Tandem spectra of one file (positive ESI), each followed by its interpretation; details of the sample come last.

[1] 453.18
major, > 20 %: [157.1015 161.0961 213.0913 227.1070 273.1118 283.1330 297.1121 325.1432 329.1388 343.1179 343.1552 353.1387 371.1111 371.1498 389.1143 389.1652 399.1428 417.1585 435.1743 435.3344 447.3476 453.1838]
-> Likely metal adduct ion. Estimated probability 0.62. Elutes at 261 s.

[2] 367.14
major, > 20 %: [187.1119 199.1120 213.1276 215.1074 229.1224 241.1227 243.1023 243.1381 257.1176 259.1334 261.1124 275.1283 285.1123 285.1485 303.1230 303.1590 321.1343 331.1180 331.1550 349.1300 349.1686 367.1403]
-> No annotation. Elutes at 259 s.

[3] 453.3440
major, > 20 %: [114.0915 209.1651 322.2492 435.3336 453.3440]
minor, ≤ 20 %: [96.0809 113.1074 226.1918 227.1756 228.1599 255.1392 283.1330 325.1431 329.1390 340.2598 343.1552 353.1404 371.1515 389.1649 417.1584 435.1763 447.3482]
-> Small ions: 114.0915 C6H12NO+, 113.1074 C6H13N2+, 96.0809 C6H10N+. Elutes at 259 s.

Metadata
Source given for the study: environmental samples
Mass spectrometer: Q Exactive
Study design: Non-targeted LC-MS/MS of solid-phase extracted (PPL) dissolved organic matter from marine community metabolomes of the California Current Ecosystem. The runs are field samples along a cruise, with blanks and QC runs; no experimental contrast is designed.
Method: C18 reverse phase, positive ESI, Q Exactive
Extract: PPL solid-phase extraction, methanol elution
Material: seawater dissolved organic matter
Latitude and longitude as deposited: 34.85 N, 121.41 W
Dataset: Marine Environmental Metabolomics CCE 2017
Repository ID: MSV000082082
